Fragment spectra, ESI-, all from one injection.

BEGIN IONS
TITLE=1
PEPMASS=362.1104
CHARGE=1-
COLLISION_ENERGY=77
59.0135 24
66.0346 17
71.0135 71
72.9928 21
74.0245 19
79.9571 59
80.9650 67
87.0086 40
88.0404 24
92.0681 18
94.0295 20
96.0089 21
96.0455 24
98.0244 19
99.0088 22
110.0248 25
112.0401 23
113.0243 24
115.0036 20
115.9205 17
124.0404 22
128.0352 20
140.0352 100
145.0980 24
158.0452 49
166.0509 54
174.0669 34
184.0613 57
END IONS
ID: Fragments with one fitting formula: 145.0980 C6H13N2O2-, 140.0352 C6H6NO3-, 128.0352 C5H6NO3-, 124.0404 C6H6NO2-, 115.0036 C4H3O4-, 113.0243 C5H5O3-, 112.0401 C5H6NO2-, 110.0248 C5H4NO2-, 99.0088 C4H3O3-, 98.0244 C4H4NO2-, 96.0455 C5H6NO-, 96.0089 C4H2NO2-, 94.0295 C5H4NO-, 88.0404 C3H6NO2-, 87.0086 C3H3O3-, 74.0245 C2H4NO2-, 72.9928 C2HO3-, 71.0135 C3H3O2-, 66.0346 C4H4N-, 59.0135 C2H3O2-. Commonly read as 113.0243 (hexuronic acid or hexose fragment), 74.0245 (glycinate), though other structures fit. Retention time: 14.6 min.

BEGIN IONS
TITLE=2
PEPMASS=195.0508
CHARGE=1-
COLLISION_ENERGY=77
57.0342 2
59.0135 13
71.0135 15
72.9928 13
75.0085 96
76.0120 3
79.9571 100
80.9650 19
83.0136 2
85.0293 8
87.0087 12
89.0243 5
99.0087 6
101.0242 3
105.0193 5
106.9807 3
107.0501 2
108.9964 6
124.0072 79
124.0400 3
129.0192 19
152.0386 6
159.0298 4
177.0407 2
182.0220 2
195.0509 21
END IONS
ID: Best ion formula, uncertain: C6H11O7-. Some main peaks are unassigned, so the spectrum may be mixed. Retention time: 14.6 min.

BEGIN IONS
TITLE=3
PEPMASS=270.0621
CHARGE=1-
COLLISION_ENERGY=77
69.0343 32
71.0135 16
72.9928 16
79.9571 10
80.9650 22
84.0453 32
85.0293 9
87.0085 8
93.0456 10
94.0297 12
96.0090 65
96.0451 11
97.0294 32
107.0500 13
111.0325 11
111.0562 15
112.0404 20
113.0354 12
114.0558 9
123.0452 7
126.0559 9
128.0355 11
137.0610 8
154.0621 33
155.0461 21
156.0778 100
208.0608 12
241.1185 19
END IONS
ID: Neutral losses: C6H8O6 to 94.0297. Fragments with one fitting formula: 154.0621 C6H8N3O2-, 137.0610 C8H9O2-, 128.0355 C5H6NO3-, 126.0559 C6H8NO2-, 123.0452 C7H7O2-, 114.0558 C5H8NO2-, 113.0354 C4H5N2O2-, 112.0404 C5H6NO2-, 111.0562 C5H7N2O-, 107.0500 C7H7O-, 97.0294 C5H5O2-, 96.0451 C5H6NO-, 96.0090 C4H2NO2-, 94.0297 C5H4NO-, 93.0456 C5H5N2-, 87.0085 C3H3O3-, 85.0293 C4H5O2-, 84.0453 C4H6NO-, 72.9928 C2HO3-, 71.0135 C3H3O2-, 69.0343 C4H5O-. Retention time: 14.6 min.

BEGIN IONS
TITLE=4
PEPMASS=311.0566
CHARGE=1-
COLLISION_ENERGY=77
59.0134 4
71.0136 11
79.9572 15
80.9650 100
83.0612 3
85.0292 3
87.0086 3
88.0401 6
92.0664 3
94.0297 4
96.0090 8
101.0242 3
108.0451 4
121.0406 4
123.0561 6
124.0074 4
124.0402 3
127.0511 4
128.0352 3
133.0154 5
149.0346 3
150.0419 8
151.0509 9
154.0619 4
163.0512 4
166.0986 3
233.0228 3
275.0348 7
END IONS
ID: Tentative formulas, best first: C10H11N6O4S- (score 0.71, explains 100%). The first would be C10H12N6O4S as [M-H]-. Assuming C10H11N6O4S-: fragment formulas: 275.0348 C10H7N6O2S-, 151.0509 C7H7N2O2-, 150.0419 C5H4N5O-, 127.0511 C5H7N2O2-, 123.0561 C6H7N2O-, 121.0406 C6H5N2O-, 96.0090 C4H2NO2-, 88.0401 C3H6NO2-, 80.9650 HO3S-, 71.0136 C3H3O2-, 59.0134 C2H3O2-. Retention time: 14.7 min.

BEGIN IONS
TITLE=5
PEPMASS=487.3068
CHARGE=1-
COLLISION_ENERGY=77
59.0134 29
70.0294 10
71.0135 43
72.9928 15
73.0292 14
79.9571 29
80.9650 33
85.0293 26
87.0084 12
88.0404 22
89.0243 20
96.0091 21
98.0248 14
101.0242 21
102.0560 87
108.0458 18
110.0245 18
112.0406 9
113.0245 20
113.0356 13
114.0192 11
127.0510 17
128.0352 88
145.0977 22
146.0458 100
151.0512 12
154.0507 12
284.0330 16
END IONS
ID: Fragments with one fitting formula: 154.0507 C7H8NO3-, 146.0458 C5H8NO4-, 145.0977 C6H13N2O2-, 128.0352 C5H6NO3-, 127.0510 C5H7N2O2-, 114.0192 C4H4NO3-, 113.0356 C4H5N2O2-, 113.0245 C5H5O3-, 112.0406 C5H6NO2-, 110.0245 C5H4NO2-, 108.0458 C6H6NO-, 102.0560 C4H8NO2-, 101.0242 C4H5O3-, 98.0248 C4H4NO2-, 96.0091 C4H2NO2-, 89.0243 C3H5O3-, 88.0404 C3H6NO2-, 87.0084 C3H3O3-, 85.0293 C4H5O2-, 73.0292 C3H5O2-, 72.9928 C2HO3-, 71.0135 C3H3O2-, 70.0294 C3H4NO-, 59.0134 C2H3O2-. Commonly read as 113.0245 (hexuronic acid or hexose fragment), 89.0243 (lactate), though other structures fit. Retention time: 14.7 min.

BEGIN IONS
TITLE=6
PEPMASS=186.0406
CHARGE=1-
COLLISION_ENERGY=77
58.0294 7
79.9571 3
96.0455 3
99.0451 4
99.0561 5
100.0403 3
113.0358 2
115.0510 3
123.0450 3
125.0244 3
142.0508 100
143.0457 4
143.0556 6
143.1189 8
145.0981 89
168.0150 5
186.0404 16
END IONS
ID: Ion C7H8NO5-, likely [M-H]- of C7H9NO5; structure open. Estimated probability 0.84. Retention time: 14.7 min.
Assigned peaks: m/z 58.0294 C2H4NO-; m/z 142.0508 C6H8NO3-; m/z 186.0404 C7H8NO5- (precursor)

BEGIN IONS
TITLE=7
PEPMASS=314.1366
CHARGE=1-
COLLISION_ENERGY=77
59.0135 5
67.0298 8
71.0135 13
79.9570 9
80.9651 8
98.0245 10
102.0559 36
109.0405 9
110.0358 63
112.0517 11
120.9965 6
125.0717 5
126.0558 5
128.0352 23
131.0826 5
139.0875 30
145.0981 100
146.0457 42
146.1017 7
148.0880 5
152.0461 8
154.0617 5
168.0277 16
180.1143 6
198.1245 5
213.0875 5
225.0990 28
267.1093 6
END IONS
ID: Fragments with one fitting formula: 152.0461 C6H6N3O2-, 146.0457 C5H8NO4-, 145.0981 C6H13N2O2-, 139.0875 C7H11N2O-, 131.0826 C5H11N2O2-, 128.0352 C5H6NO3-, 126.0558 C6H8NO2-, 112.0517 C4H6N3O-, 110.0358 C4H4N3O-, 109.0405 C5H5N2O-, 102.0559 C4H8NO2-, 98.0245 C4H4NO2-, 71.0135 C3H3O2-, 67.0298 C3H3N2-, 59.0135 C2H3O2-. Retention time: 14.7 min.

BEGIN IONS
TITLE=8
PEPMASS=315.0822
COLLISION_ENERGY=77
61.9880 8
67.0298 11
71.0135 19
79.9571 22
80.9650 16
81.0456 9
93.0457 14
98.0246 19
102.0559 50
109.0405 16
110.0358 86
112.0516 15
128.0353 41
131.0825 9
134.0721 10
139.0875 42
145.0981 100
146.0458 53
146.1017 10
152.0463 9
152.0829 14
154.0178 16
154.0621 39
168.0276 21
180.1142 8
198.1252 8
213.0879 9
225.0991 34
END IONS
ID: Fragments with one fitting formula: 154.0621 C6H8N3O2-, 152.0829 C7H10N3O-, 152.0463 C6H6N3O2-, 146.0458 C5H8NO4-, 145.0981 C6H13N2O2-, 139.0875 C7H11N2O-, 134.0721 C7H8N3-, 131.0825 C5H11N2O2-, 128.0353 C5H6NO3-, 112.0516 C4H6N3O-, 110.0358 C4H4N3O-, 109.0405 C5H5N2O-, 102.0559 C4H8NO2-, 98.0246 C4H4NO2-, 93.0457 C5H5N2-, 81.0456 C4H5N2-, 71.0135 C3H3O2-, 67.0298 C3H3N2-. The spectrum may be mixed. Retention time: 14.7 min.

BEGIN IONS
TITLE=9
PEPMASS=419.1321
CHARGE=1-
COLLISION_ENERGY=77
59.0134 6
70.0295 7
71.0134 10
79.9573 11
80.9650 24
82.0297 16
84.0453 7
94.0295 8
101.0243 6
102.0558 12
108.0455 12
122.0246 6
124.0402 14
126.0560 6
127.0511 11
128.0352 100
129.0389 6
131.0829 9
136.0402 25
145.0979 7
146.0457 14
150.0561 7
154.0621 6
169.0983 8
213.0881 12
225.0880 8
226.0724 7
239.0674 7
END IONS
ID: Tentative formulas, best first: C17H19N6O7- (score 0.28, explains 89%); C17H27N2O6S2- (score 0.12, explains 100%); C16H23N2O11- (score 0.09, explains 89%). Fragments with one fitting formula: 169.0983 C8H13N2O2-, 154.0621 C6H8N3O2-, 146.0457 C5H8NO4-, 145.0979 C6H13N2O2-, 131.0829 C5H11N2O2-, 128.0352 C5H6NO3-, 127.0511 C5H7N2O2-, 126.0560 C6H8NO2-, 124.0402 C6H6NO2-, 108.0455 C6H6NO-, 102.0558 C4H8NO2-, 101.0243 C4H5O3-, 94.0295 C5H4NO-, 84.0453 C4H6NO-, 82.0297 C4H4NO-, 71.0134 C3H3O2-, 70.0295 C3H4NO-, 59.0134 C2H3O2-. Retention time: 14.7 min.

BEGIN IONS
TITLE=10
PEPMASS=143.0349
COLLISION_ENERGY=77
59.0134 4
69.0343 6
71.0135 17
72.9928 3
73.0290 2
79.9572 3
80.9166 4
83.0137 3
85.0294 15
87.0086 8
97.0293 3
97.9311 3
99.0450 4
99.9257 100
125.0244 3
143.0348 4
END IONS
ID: Ion formula C6H7O4-; adduct and structure open. Some main peaks are unassigned, so the spectrum may be mixed. Retention time: 14.8 min.

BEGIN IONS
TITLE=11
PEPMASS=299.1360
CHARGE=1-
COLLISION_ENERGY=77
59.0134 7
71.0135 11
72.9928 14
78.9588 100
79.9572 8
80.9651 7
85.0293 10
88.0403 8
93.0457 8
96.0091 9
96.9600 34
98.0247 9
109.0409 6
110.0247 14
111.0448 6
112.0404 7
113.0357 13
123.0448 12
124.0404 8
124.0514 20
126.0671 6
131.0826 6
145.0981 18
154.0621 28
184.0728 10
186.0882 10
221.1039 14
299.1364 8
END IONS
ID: Fragments with one fitting formula: 154.0621 C6H8N3O2-, 145.0981 C6H13N2O2-, 131.0826 C5H11N2O2-, 126.0671 C5H8N3O-, 124.0514 C5H6N3O-, 124.0404 C6H6NO2-, 123.0448 C7H7O2-, 113.0357 C4H5N2O2-, 112.0404 C5H6NO2-, 111.0448 C6H7O2-, 110.0247 C5H4NO2-, 109.0409 C5H5N2O-, 98.0247 C4H4NO2-, 96.0091 C4H2NO2-, 93.0457 C5H5N2-, 88.0403 C3H6NO2-, 85.0293 C4H5O2-, 72.9928 C2HO3-, 71.0135 C3H3O2-, 59.0134 C2H3O2-. Retention time: 14.8 min.

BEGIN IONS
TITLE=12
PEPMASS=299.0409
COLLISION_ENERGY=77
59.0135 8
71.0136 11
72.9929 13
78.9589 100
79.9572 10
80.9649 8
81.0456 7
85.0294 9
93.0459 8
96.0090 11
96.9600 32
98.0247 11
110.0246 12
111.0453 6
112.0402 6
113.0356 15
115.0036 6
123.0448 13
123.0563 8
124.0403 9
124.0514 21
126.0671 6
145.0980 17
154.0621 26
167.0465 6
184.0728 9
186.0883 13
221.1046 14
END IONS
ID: Fragments with one fitting formula: 124.0514 C5H6N3O-, 124.0403 C6H6NO2-, 123.0448 C7H7O2-, 115.0036 C4H3O4-, 113.0356 C4H5N2O2-, 112.0402 C5H6NO2-, 111.0453 C6H7O2-, 110.0246 C5H4NO2-, 98.0247 C4H4NO2-, 96.0090 C4H2NO2-, 93.0459 C5H5N2-, 85.0294 C4H5O2-, 81.0456 C4H5N2-, 72.9929 C2HO3-, 71.0136 C3H3O2-, 59.0135 C2H3O2-. The spectrum may be mixed. Retention time: 14.8 min.

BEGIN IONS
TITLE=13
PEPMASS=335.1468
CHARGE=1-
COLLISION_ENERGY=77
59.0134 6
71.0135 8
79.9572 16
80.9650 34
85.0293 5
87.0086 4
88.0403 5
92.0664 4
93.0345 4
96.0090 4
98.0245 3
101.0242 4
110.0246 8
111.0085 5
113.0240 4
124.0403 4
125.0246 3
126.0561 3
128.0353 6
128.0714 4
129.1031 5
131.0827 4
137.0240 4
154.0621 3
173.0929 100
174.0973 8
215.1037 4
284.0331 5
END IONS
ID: Tentative formulas, best first: C14H27N2O3S2- (score 0.22, explains 84%). Neutral losses: C6H10O5 to 173.0929. Fragments with one fitting formula: 173.0929 C7H13N2O3-, 129.1031 C6H13N2O-, 128.0353 C5H6NO3-, 111.0085 C5H3O3-, 110.0246 C5H4NO2-, 88.0403 C3H6NO2-, 71.0135 C3H3O2-, 59.0134 C2H3O2-. Retention time: 14.8 min.

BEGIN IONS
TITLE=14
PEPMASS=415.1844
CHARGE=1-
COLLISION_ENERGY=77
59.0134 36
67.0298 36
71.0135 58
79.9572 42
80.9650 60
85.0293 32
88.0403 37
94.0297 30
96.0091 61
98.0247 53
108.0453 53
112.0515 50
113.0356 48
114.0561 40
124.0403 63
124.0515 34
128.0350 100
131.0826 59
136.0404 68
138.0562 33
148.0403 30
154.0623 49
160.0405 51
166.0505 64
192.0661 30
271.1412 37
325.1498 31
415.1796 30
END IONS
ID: Tentative formulas, best first: C18H31N4O3S2- (score 0.33, explains 96%). Fragments with one fitting formula: 154.0623 C6H8N3O2-, 138.0562 C7H8NO2-, 131.0826 C5H11N2O2-, 128.0350 C5H6NO3-, 124.0515 C5H6N3O-, 124.0403 C6H6NO2-, 114.0561 C5H8NO2-, 113.0356 C4H5N2O2-, 112.0515 C4H6N3O-, 108.0453 C6H6NO-, 98.0247 C4H4NO2-, 96.0091 C4H2NO2-, 94.0297 C5H4NO-, 88.0403 C3H6NO2-, 85.0293 C4H5O2-, 71.0135 C3H3O2-, 67.0298 C3H3N2-, 59.0134 C2H3O2-. Retention time: 14.8 min.

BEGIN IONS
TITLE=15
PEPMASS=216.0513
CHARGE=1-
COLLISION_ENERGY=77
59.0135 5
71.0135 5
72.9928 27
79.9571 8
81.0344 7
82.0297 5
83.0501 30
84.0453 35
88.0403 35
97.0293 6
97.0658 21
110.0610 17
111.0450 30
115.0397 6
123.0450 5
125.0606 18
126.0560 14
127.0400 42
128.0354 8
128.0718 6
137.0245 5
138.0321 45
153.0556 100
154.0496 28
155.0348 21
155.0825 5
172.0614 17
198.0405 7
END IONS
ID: Ion formula C8H10NO6-; adduct and structure open. Class: Carboxylic acids and derivatives. Estimated probability 0.99. Retention time: 14.8 min.
Assigned peaks: m/z 59.0135 C2H3O2-; m/z 71.0135 C3H3O2-; m/z 72.9928 C2HO3-; m/z 81.0344 C5H5O-; m/z 82.0297 C4H4NO-; m/z 83.0501 C5H7O-; m/z 84.0453 C4H6NO-; m/z 88.0403 C3H6NO2-; m/z 97.0293 C5H5O2-; m/z 97.0658 C6H9O-; m/z 110.0610 C6H8NO-; m/z 111.0450 C6H7O2-; m/z 115.0397 C5H7O3-; m/z 123.0450 C7H7O2-; m/z 125.0606 C7H9O2-; m/z 126.0560 C6H8NO2-; m/z 127.0400 C6H7O3-; m/z 128.0354 C5H6NO3-; m/z 128.0718 C6H10NO2-; m/z 137.0245 C7H5O3-; m/z 138.0321 C7H6O3-•; m/z 155.0348 C7H7O4-; m/z 172.0614 C7H10NO4-; m/z 198.0405 C8H8NO5-

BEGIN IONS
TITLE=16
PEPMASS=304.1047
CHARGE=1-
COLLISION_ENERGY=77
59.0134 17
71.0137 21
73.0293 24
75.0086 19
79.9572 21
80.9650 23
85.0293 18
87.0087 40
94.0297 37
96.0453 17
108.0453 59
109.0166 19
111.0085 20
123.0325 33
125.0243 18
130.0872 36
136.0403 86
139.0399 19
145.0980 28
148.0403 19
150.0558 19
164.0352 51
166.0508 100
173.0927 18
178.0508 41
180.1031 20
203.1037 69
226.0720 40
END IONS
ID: Fragments with one fitting formula: 173.0927 C7H13N2O3-, 145.0980 C6H13N2O2-, 139.0399 C7H7O3-, 130.0872 C6H12NO2-, 125.0243 C6H5O3-, 111.0085 C5H3O3-, 108.0453 C6H6NO-, 96.0453 C5H6NO-, 94.0297 C5H4NO-, 87.0087 C3H3O3-, 85.0293 C4H5O2-, 75.0086 C2H3O3-, 73.0293 C3H5O2-, 71.0137 C3H3O2-, 59.0134 C2H3O2-. Retention time: 14.8 min.

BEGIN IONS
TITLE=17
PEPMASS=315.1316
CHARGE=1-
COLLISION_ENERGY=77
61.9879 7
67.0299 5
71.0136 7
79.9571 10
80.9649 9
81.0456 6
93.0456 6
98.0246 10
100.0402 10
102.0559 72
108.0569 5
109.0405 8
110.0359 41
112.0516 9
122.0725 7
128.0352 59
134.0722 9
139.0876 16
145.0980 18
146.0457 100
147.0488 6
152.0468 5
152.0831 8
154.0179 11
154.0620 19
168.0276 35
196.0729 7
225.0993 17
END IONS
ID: Fragments with one fitting formula: 154.0620 C6H8N3O2-, 146.0457 C5H8NO4-, 145.0980 C6H13N2O2-, 139.0876 C7H11N2O-, 134.0722 C7H8N3-, 128.0352 C5H6NO3-, 122.0725 C6H8N3-, 112.0516 C4H6N3O-, 110.0359 C4H4N3O-, 109.0405 C5H5N2O-, 102.0559 C4H8NO2-, 100.0402 C4H6NO2-, 98.0246 C4H4NO2-, 93.0456 C5H5N2-, 81.0456 C4H5N2-, 71.0136 C3H3O2-, 67.0299 C3H3N2-. The spectrum may be mixed. Retention time: 14.8 min.

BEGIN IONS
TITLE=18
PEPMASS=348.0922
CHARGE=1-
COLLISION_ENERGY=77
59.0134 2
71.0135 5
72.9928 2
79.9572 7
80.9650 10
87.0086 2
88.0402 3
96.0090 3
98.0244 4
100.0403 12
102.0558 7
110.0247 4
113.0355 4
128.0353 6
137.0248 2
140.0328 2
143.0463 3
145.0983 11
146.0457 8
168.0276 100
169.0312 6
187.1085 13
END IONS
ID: Neutral losses: C6H12O6 to 168.0276. Fragments with one fitting formula: 146.0457 C5H8NO4-, 145.0983 C6H13N2O2-, 128.0353 C5H6NO3-, 102.0558 C4H8NO2-, 100.0403 C4H6NO2-, 71.0135 C3H3O2-. Retention time: 14.8 min.

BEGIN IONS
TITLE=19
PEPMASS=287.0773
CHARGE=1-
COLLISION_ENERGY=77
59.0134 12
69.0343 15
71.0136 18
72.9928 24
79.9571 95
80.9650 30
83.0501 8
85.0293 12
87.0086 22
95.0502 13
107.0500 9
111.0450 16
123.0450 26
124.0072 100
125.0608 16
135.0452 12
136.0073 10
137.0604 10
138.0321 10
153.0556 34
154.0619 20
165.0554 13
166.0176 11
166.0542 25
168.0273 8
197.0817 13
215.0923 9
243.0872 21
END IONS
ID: Neutral losses: CO2 to 243.0872, C6H8O6 to 111.0450. Fragments with one fitting formula: 154.0619 C6H8N3O2-, 153.0556 C8H9O3-, 125.0608 C7H9O2-, 123.0450 C7H7O2-, 111.0450 C6H7O2-, 107.0500 C7H7O-, 95.0502 C6H7O-, 87.0086 C3H3O3-, 85.0293 C4H5O2-, 83.0501 C5H7O-, 72.9928 C2HO3-, 71.0136 C3H3O2-, 69.0343 C4H5O-, 59.0134 C2H3O2-. Retention time: 14.9 min.

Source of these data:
Study organism: Mus musculus
Mass spectrometer: Thermo Q Exactive Orbitrap
Sample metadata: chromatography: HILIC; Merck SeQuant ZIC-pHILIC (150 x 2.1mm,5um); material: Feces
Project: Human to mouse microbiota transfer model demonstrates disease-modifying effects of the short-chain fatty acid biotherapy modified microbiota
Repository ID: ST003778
